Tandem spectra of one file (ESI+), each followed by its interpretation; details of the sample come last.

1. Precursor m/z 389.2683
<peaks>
81.0701	14 "C6H9+"
95.0857	17 "C7H11+"
107.0856	20 "C8H11+"
119.0856	17 "C9H11+"
133.1011	19 "C10H13+"
145.1011	46 "C11H13+"
147.1167	38 "C11H15+"
157.1014	16 "C12H13+"
159.1167	19 "C12H15+"
161.1329	24 "C12H17+"
197.1328	17 "C15H17+"
199.1480	24 "C15H19+"
211.1478	17 "C16H19+"
213.1637	24 "C16H21+"
307.2419	42 "C23H31+"
317.2263	26 "C24H29+"
325.2527	78 "C23H33O+"
335.2374	74 "C24H31O+"
343.2636	18 "C23H35O2+"
353.2477	100 "C24H33O2+"
371.2583	54 "C24H35O3+"
389.2706	55 "C24H37O4+ (precursor)"
</peaks>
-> Composition C24H37O4+; not identified further. Likely class: Steroids and steroid derivatives. A better scan would help confirm this. Confidence 0.98. tR 238 s.

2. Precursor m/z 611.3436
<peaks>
108.0809	12 "C7H10N+"
126.0920	12 "C7H12NO+"
150.0919	39 "C9H12NO+"
168.1019	100 "C9H14NO2+"
180.1023	25 "C10H14NO2+"
222.8453	7
233.1646	11 "C14H21N2O+"
235.9751	7
275.1763	25 "C16H23N2O2+"
293.1862	58 "C16H25N2O3+"
331.8273	6
</peaks>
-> C33H47N4O7+; most likely C33H46N4O7 as [M+H]+. No structure assigned. Likely class: Tetrapyrroles and derivatives. Confidence 0.84. tR 238 s.

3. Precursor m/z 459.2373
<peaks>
81.0337	100 "C5H5O+"
95.0493	14 "C6H7O+"
107.0858	8 "C8H11+"
123.0444	16 "C7H7O2+"
159.0803	7 "C11H11O+"
169.1015	7 "C13H13+"
171.1166	19 "C13H15+"
173.0968	10 "C12H13O+"
185.1326	10 "C14H17+"
187.1479	9 "C14H19+"
197.1326	7 "C15H17+"
211.1488	7 "C16H19+"
215.1068	11 "C14H15O2+"
241.1227	13 "C16H17O2+"
295.1693	13 "C20H23O2+"
311.2005	7 "C21H27O2+"
353.2097	20
381.2081	21
383.1846	8 "C23H27O5+"
399.2157	18 "C24H31O5+"
423.2163	12 "C26H31O5+"
441.2279	10 "C26H33O6+"
</peaks>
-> C26H35O7+; most likely C26H34O7 as [M+H]+. No structure assigned. Confidence 0.82. tR 239 s.

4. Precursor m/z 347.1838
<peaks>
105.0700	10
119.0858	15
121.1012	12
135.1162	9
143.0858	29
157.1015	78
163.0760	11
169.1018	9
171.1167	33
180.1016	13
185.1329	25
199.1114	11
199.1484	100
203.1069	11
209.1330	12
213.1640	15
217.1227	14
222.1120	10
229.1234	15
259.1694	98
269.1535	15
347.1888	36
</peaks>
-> By mass alone: 171.1167 C13H15+, 169.1018 C13H13+, 157.1015 C12H13+, 143.0858 C11H11+, 121.1012 C9H13+, 119.0858 C9H11+, 105.0700 C8H9+. Formula: undetermined. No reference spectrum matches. tR 240 s.

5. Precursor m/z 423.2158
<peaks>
81.0337	58 "C5H5O+"
95.0493	8 "C6H7O+"
111.0804	10 "C7H11O+"
123.0439	14 "C7H7O2+"
133.0645	9 "C9H9O+"
165.0915	8 "C10H13O2+"
173.0963	13 "C12H13O+"
195.1167	8 "C15H15+"
211.1110	10 "C15H15O+"
215.1076	22 "C14H15O2+"
221.1331	9 "C17H17+"
241.1227	10 "C16H17O2+"
281.1533	15 "C19H21O2+"
301.1431	12 "C18H21O4+"
345.1850	12 "C24H25O2+"
359.2004	11 "C25H27O2+"
363.1959	35 "C24H27O3+"
377.2127	10
381.2056	8 "C24H29O4+"
387.1971	10
405.2068	27 "C26H29O4+"
423.2172	100 "C26H31O5+ (precursor)"
</peaks>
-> Best ion formula, uncertain: C26H31O5+. Confidence 0.69. tR 240 s.

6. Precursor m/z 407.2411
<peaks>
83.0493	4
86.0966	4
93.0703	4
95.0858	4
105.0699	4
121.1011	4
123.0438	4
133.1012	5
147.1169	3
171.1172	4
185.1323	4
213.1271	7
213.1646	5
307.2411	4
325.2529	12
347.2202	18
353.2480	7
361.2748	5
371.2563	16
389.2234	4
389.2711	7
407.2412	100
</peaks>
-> Neutral losses: C2H4O2 to 347.2202. By mass alone: 171.1172 C13H15+, 147.1169 C11H15+, 133.1012 C10H13+, 123.0438 C7H7O2+, 121.1011 C9H13+, 105.0699 C8H9+, 95.0858 C7H11+, 93.0703 C7H9+, 86.0966 C5H12N+, 83.0493 C5H7O+. Formula: undetermined. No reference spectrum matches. tR 241 s.

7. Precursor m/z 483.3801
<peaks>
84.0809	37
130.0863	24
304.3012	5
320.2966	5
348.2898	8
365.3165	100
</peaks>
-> By mass alone: 130.0863 C6H12NO2+, 84.0809 C5H10N+. Tentative formulas, best first: C27H51N2O5+ (score 0.37, explains 82%). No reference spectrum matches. tR 242 s.

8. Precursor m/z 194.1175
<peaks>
58.0656	15 "C3H8N+"
107.0487	2 "C7H7O+"
134.0961	2 "C9H12N+"
135.0440	48 "C8H7O2+"
194.1177	100 "C11H16NO2+ (precursor)"
</peaks>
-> Tentatively (4-carboxyphenyl)methyl-trimethylazanium, C[N+](C)(C)Cc1ccc(C(=O)O)cc1 (C11H16NO2, [M]+). Confidence 0.57. tR 243 s.
Structure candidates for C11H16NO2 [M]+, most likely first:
(4-carboxyphenyl)methyl-trimethylazanium, C[N+](C)(C)Cc1ccc(C(=O)O)cc1: 0.57
(3-carboxyphenyl)methyl-trimethylazanium, C[N+](C)(C)Cc1cccc(C(=O)O)c1: 0.06
something else: 0.37

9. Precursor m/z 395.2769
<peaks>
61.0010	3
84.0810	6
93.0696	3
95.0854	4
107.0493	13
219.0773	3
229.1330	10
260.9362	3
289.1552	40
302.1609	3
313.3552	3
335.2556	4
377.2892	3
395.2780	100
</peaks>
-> Neutral losses: C2H4O2 to 335.2556. By mass alone: 107.0493 C7H7O+, 95.0854 C7H11+, 93.0696 C7H9+, 84.0810 C5H10N+. Formula: undetermined. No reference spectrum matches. tR 245 s.

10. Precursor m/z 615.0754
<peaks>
145.0285	100 "C9H5O2+ (*C(=O)c1ccc2ccoc2c1)"
227.9980	15 "C10H8Cl2NO+"
372.0193	33 "C19H12Cl2NO3+ (*C(=O)c1c(Cl)cc2c(c1Cl)CCN(C(=O)c1ccc3ccoc3c1)C2)"
</peaks>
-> Likely Lifitegrast, CS(=O)(=O)c1cccc(CC(NC(=O)c2c(Cl)cc3c(c2Cl)CCN(C(=O)c2ccc4ccoc4c2)C3)C(=O)O)c1 (C29H24Cl2N2O7S, [M+H]+). Likely class: Carboxylic acids and derivatives. Confidence 0.78. tR 245 s.
Structure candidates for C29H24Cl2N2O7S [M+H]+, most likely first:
Lifitegrast, CS(=O)(=O)c1cccc(CC(NC(=O)c2c(Cl)cc3c(c2Cl)CCN(C(=O)c2ccc4ccoc4c2)C3)C(=O)O)c1: 0.78
something else: 0.22

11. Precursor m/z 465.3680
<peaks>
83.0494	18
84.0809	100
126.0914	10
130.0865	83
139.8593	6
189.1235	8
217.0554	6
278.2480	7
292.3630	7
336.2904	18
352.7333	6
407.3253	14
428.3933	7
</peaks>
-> Tentative formulas, best first: C27H49N2O4+ (score 0.87, explains 69%). If right, neutral C27H48N2O4, [M+H]+. Assuming C27H49N2O4+: assigned ions: 336.2904 C21H38NO2+, 278.2480 C18H32NO+, 189.1235 C8H17N2O3+, 130.0865 C6H12NO2+, 126.0914 C7H12NO+, 84.0809 C5H10N+, 83.0494 C5H7O+. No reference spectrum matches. tR 246 s.

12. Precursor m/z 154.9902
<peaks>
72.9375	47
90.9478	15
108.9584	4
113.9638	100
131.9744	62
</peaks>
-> Reads as inorganic or metal-containing ion. Confidence 0.80. tR 247 s.

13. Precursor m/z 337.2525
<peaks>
81.0702	11 "C6H9+"
93.0701	8 "C7H9+"
95.0858	12 "C7H11+"
105.0701	5 "C8H9+"
107.0857	8 "C8H11+"
109.1010	5 "C8H13+"
121.1012	10 "C9H13+"
126.0915	6
135.1174	5 "C10H15+"
159.1169	7 "C12H15+"
187.1488	6 "C14H19+"
197.1324	7 "C15H17+"
209.1330	6 "C16H17+"
211.1483	10 "C16H19+"
213.1626	6
223.1487	6 "C17H19+"
225.1648	5 "C17H21+"
227.1427	7 "C16H19O+"
317.1516	7
319.2434	31
326.1590	7
337.2533	100 "C24H33O+ (precursor)"
</peaks>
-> Best ion formula, uncertain: C24H33O+. Confidence 0.79. tR 251 s.

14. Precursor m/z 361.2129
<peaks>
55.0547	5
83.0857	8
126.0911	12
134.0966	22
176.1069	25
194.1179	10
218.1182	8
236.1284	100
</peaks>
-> By mass alone: 134.0966 C9H12N+, 126.0911 C7H12NO+, 83.0857 C6H11+. Tentative formulas, best first: C20H29N2O4+ (score 0.22, explains 83%). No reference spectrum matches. tR 252 s.

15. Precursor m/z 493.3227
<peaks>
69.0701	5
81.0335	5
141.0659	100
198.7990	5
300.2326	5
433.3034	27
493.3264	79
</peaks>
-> By mass alone: 141.0659 C6H9N2O2+, 81.0335 C5H5O+, 69.0701 C5H9+. Tentative formulas, best first: C22H45N4O8+ (score 0.14, explains 91%). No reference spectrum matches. tR 258 s.

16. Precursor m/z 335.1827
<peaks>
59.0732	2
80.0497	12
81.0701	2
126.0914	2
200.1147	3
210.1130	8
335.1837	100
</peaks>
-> By mass alone: 126.0914 C7H12NO+, 81.0701 C6H9+, 80.0497 C5H6N+. Formula: undetermined. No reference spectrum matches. tR 260 s.

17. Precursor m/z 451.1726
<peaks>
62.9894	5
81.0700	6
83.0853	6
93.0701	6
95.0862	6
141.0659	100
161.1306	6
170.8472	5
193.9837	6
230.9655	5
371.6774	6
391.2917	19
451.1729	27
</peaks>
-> By mass alone: 141.0659 C6H9N2O2+, 93.0701 C7H9+, 83.0853 C6H11+, 81.0700 C6H9+. Formula: undetermined. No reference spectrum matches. tR 261 s.

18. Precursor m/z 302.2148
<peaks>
67.0546	14 "C5H7+"
69.0703	18 "C5H9+"
81.0701	28 "C6H9+"
83.0857	14 "C6H11+"
95.0857	45 "C7H11+"
97.1014	10 "C7H13+"
107.0856	13 "C8H11+"
109.1012	31 "C8H13+"
119.0855	11 "C9H11+"
121.1014	8 "C9H13+"
123.1170	14 "C9H15+"
133.1014	16 "C10H13+"
137.0961	8 "C9H13O+"
147.1165	10 "C11H15+"
149.1323	7 "C11H17+"
161.1326	11 "C12H17+"
163.1483	10 "C12H19+"
165.1640	100 "C12H21+"
189.1639	62 "C14H21+"
207.1739	29 "C14H23O+"
242.2484	8 "C15H32NO+"
285.1874	18 "C16H29O2S+"
</peaks>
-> Best ion formula, uncertain: C16H32NO2S+. Confidence 0.81. tR 264 s.

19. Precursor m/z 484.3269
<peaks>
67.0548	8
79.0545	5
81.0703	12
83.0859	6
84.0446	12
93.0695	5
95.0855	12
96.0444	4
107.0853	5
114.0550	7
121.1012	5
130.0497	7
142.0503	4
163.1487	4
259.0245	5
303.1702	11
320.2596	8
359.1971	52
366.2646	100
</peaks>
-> By mass alone: 130.0497 C5H8NO3+, 114.0550 C5H8NO2+, 107.0853 C8H11+, 95.0855 C7H11+, 93.0695 C7H9+, 84.0446 C4H6NO+, 83.0859 C6H11+, 81.0703 C6H9+, 79.0545 C6H7+, 67.0548 C5H7+. Formula: undetermined. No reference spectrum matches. tR 264 s.

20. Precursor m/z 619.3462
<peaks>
148.0734	21 "C7H11NNaO+"
202.0840	87 "C10H13NNaO2+"
315.1682	100 "C16H24N2NaO3+"
327.1682	19 "C17H24N2NaO3+"
</peaks>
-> Likely Stercobilinogen, CCC1C(=O)NC(Cc2[nH]c(Cc3[nH]c(CC4NC(=O)C(C)C4CC)c(C)c3CCC(=O)O)c(CCC(=O)O)c2C)C1C (C33H48N4O6, [M+Na]+). Confidence 0.77. tR 265 s.
Structure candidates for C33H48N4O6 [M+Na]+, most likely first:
Stercobilinogen, CCC1C(=O)NC(Cc2[nH]c(Cc3[nH]c(CC4NC(=O)C(C)C4CC)c(C)c3CCC(=O)O)c(CCC(=O)O)c2C)C1C: 0.77
something else: 0.23

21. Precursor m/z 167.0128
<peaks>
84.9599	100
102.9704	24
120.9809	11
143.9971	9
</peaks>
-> Reads as inorganic or metal-containing ion. Confidence 0.80. tR 267 s.

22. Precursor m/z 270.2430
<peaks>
57.0705	10 "C4H9+"
69.0705	6 "C5H9+"
71.0859	17 "C5H11+"
77.0214	4
81.0703	11 "C6H9+"
83.0857	7 "C6H11+"
84.0810	12 "C5H10N+"
95.0856	7 "C7H11+"
97.1016	7 "C7H13+"
98.0968	12 "C6H12N+"
123.1170	12 "C9H15+"
141.1275	12 "C9H17O+"
224.2378	28 "C15H30N+"
253.2529	12
270.2431	100 "C16H32NO2+ (precursor)"
</peaks>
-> C16H32NO2+; most likely C16H31NO2 as [M+H]+. No structure assigned. Confidence 0.77. tR 269 s.
Structure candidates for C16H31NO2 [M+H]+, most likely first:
CCCCCCCCCCNC1(C(=O)O)CCCC1: 0.15
2-aminohexadec-9-enoic acid, CCCCCCC=CCCCCCCC(N)C(=O)O: 0.05
something else: 0.80

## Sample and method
Organism or sample type: Homo sapiens
Mass spectrometer: Q Exactive
Study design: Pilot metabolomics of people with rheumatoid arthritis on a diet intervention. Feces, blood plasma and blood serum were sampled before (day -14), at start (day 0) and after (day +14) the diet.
This injection: clinical group: rheumatoid arthritis; material: feces; time: 14 days before diet; treatment: Rox diet
Dataset: Pilot Data - Human Rheumatoid arthritis
